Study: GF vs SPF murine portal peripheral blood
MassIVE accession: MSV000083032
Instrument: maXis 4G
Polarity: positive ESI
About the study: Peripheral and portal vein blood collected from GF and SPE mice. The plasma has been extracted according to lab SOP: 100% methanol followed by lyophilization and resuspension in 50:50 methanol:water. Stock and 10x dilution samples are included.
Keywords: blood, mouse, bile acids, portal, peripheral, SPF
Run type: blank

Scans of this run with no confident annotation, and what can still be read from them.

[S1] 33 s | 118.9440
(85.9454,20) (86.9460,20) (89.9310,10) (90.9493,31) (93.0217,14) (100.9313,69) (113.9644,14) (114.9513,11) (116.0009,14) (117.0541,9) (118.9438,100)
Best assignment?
Likely inorganic or metal-containing ion.

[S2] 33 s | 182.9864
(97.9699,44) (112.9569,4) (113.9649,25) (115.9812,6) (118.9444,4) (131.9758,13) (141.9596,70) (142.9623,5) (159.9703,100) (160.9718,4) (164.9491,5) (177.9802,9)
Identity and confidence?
Likely inorganic or metal-containing ion.

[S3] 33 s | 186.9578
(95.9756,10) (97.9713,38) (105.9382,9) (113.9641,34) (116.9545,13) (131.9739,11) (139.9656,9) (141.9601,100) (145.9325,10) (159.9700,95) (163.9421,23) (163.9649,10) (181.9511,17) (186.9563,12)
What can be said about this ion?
Likely inorganic or metal-containing ion.

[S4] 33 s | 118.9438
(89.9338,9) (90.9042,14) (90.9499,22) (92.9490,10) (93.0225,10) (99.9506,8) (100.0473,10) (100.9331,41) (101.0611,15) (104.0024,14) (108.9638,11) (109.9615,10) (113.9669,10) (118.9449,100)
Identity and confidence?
Likely inorganic or metal-containing ion.

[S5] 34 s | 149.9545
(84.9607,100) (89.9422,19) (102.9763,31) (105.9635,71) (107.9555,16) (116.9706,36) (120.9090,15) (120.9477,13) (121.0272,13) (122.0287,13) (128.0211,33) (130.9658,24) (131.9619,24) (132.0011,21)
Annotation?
Likely inorganic or metal-containing ion.

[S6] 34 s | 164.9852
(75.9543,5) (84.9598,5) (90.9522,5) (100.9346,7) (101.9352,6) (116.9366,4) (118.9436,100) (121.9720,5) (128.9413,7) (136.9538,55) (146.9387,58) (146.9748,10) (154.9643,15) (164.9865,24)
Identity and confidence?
Likely inorganic or metal-containing ion.

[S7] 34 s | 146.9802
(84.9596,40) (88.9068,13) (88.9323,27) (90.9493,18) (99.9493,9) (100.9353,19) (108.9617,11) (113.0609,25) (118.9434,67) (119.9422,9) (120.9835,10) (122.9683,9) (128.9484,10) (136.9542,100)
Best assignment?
Likely inorganic or metal-containing ion.

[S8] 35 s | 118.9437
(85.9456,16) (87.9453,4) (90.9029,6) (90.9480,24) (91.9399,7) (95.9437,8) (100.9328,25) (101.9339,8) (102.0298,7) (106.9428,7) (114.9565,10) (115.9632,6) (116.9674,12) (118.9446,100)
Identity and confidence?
Likely inorganic or metal-containing ion.

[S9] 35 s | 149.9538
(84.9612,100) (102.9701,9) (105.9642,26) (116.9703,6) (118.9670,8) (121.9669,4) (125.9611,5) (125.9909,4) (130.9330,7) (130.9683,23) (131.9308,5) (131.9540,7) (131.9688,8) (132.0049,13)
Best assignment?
Likely inorganic or metal-containing ion.

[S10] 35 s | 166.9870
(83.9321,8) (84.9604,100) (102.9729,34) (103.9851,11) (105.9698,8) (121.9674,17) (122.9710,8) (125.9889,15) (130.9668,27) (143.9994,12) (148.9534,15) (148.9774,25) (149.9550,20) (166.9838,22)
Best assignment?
Likely inorganic or metal-containing ion.

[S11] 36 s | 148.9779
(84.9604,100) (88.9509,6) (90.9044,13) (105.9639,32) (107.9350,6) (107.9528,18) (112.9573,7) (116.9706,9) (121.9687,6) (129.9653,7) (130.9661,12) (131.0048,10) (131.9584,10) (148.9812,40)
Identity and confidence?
Likely inorganic or metal-containing ion.

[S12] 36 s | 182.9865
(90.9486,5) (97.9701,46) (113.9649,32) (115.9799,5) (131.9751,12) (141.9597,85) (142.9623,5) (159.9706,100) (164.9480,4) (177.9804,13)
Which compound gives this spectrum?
Likely inorganic or metal-containing ion.

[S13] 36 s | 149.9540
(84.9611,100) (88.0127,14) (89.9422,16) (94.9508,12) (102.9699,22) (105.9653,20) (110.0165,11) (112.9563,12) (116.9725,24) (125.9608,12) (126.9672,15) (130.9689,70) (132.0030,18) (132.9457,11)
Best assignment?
Probably not a sample metabolite as such: iron adduct ion, FeCH6N2OS+. A better scan would help confirm this.

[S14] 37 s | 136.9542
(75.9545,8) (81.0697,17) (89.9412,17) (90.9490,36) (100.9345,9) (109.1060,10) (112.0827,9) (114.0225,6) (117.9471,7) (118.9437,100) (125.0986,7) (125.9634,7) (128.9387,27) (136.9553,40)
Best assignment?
Likely inorganic or metal-containing ion.

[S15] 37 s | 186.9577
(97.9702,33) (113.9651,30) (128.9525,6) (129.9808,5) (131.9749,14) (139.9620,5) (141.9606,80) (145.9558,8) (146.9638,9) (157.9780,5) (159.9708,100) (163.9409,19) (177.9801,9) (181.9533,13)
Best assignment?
Likely inorganic or metal-containing ion.

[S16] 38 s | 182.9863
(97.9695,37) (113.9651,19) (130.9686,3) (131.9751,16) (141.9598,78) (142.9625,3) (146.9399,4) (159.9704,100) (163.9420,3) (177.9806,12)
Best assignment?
Likely inorganic or metal-containing ion.

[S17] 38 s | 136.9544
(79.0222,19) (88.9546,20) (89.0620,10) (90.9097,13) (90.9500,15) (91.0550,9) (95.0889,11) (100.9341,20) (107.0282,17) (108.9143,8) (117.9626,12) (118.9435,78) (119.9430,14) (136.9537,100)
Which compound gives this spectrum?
Likely inorganic or metal-containing ion.

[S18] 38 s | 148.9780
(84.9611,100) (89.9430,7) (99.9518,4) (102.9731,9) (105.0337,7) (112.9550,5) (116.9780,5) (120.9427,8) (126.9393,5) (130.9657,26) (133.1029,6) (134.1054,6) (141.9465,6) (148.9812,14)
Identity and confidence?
Probably not a sample metabolite as such: iron adduct ion, FeC2H7NO3+.

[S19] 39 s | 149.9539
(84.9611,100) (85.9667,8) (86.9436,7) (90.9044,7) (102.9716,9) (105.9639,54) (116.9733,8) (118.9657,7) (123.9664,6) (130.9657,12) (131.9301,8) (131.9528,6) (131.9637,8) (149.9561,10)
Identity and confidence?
Probably not a sample metabolite as such: iron adduct ion, FeCH6N2OS+.

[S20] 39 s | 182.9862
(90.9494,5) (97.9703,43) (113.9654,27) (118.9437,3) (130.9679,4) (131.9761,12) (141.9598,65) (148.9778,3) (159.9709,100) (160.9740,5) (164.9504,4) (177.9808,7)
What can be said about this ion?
Likely inorganic or metal-containing ion.

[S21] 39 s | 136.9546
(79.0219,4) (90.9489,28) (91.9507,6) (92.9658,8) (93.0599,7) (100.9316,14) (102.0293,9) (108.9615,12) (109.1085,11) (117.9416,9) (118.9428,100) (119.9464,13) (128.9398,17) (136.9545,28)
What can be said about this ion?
Likely inorganic or metal-containing ion.

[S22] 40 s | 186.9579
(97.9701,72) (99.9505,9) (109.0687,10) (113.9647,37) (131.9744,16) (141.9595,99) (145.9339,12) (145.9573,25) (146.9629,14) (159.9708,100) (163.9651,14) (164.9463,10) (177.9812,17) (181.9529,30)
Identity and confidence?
Likely inorganic or metal-containing ion.

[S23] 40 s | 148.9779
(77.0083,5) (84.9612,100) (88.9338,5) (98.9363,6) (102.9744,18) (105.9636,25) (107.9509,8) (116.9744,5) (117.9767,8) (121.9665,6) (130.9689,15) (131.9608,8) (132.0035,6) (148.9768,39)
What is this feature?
Likely inorganic or metal-containing ion. A better scan would help confirm this.

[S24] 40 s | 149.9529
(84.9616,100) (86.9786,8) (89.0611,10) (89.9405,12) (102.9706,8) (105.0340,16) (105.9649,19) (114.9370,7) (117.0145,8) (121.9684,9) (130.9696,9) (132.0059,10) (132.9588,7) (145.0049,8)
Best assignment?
Likely inorganic or metal-containing ion.

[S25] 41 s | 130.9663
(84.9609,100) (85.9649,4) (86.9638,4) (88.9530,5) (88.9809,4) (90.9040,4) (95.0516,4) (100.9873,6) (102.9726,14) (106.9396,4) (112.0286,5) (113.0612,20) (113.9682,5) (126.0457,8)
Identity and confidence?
Likely inorganic or metal-containing ion. A better scan would help confirm this.

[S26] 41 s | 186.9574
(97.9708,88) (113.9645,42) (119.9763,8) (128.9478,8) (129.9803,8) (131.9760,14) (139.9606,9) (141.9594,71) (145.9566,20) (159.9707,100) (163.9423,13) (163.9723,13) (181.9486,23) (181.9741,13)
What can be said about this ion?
Likely inorganic or metal-containing ion.

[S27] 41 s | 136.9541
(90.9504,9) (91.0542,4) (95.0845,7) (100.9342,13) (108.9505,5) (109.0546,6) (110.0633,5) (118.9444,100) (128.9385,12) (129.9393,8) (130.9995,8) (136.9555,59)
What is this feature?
Likely inorganic or metal-containing ion.

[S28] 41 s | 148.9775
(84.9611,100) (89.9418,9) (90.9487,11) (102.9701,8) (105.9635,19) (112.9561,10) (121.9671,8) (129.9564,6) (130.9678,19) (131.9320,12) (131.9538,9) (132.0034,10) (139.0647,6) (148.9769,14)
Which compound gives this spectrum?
Likely inorganic or metal-containing ion.

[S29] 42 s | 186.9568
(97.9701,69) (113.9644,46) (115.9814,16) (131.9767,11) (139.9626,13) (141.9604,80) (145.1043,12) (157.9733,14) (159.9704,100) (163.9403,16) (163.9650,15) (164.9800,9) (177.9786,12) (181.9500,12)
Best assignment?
Likely inorganic or metal-containing ion.
